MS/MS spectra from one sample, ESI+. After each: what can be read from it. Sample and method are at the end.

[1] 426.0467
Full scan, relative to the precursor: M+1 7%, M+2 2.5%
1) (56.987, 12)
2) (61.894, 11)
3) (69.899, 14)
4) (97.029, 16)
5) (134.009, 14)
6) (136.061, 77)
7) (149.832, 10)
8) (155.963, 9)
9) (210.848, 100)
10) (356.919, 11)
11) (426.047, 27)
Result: Reads as inorganic or metal-containing ion. RT = 10.2 min

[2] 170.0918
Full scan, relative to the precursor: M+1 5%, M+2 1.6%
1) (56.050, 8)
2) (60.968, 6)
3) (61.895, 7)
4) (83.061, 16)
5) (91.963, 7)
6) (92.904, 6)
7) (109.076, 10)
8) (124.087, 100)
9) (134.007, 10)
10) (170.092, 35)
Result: [M+H]+ of C7H11N3O2, probably 1-Methyl-L-histidine, Cn1cnc(CC(N)C(=O)O)c1. Class: Carboxylic acids and derivatives. RT = 10.6 min.
Fragment ions: m/z 56.050 C3H6N+; m/z 83.061 C4H7N2+; m/z 109.076 C6H9N2+; m/z 124.087 C6H10N3+; m/z 170.092 C7H12N3O2+ (precursor)
Possible structures for C7H11N3O2 [M+H]+ (probability): 1-Methyl-L-histidine, Cn1cnc(CC(N)C(=O)O)c1 0.84; something else 0.16

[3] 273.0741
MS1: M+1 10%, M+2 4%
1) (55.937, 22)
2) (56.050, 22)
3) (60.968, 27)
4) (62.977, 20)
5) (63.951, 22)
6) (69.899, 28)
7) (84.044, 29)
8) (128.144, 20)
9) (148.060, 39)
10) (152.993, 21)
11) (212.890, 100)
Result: No confident formula. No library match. RT = 11.4 min

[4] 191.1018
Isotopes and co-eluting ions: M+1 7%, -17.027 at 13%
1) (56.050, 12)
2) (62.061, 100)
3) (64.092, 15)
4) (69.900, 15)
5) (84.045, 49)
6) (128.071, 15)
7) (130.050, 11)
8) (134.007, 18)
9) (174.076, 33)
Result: [M+H]+ of C7H14N2O4; best candidate, uncertain: n5-(2-hydroxyethyl)-l-glutamine, NC(CCC(=O)NCCO)C(=O)O. RT = 11.5 min.
Fragment ions: m/z 56.050 C3H6N+; m/z 62.061 C2H8NO+; m/z 84.045 C4H6NO+; m/z 128.071 C6H10NO2+; m/z 130.050 C5H8NO3+; m/z 174.076 C7H12NO4+
Possible structures for C7H14N2O4 [M+H]+ (probability): n5-(2-hydroxyethyl)-l-glutamine, NC(CCC(=O)NCCO)C(=O)O 0.62; 2-amino-5-(2-aminoethoxy)-5-oxopentanoic acid, NCCOC(=O)CCC(N)C(=O)O 0.12; something else 0.26

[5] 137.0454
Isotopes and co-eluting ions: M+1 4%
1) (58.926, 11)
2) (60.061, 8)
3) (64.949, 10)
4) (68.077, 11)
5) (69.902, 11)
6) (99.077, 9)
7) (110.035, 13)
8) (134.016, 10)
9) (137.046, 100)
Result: Likely formula C5H4N4O ([M+H]+, ion C5H5N4O+). RT = 11.6 min

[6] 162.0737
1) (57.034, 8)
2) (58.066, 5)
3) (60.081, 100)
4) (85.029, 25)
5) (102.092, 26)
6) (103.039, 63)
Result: No confident formula. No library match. The spectrum may be mixed. RT = 11.8 min

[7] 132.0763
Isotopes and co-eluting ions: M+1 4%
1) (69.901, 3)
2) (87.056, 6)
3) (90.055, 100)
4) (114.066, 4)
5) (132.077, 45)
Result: [M+H]+ of C4H9N3O2, probably Creatine, CN(CC(=O)O)C(=N)N. RT = 12.0 min.
Fragment ions: m/z 87.056 C3H7N2O+; m/z 90.055 C3H8NO2+; m/z 132.077 C4H10N3O2+ (precursor)
Possible structures for C4H9N3O2 [M+H]+ (probability): Creatine, CN(CC(=O)O)C(=N)N 0.84; something else 0.16

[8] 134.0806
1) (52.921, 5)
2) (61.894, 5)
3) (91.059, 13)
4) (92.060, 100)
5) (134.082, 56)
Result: Best ion formula, uncertain: C5H12NO3+. Some main peaks are unassigned, so the spectrum may be mixed. RT = 12.0 min

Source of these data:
Source: Mus musculus
Acquired on: Thermo Q Exactive Orbitrap
Time: postnatal day 17
Treatment: vehicle (PBS)
Strain: C57BL/6J
Material: retina
Health: oxygen-induced retinopathy
This injection: chromatography: HILIC; SeQuant ZIC-pHILIC (150 x 2.1mm, 5um)
Project: Exogenous L-serine supply protects against retinopathy of prematurity in a murine model
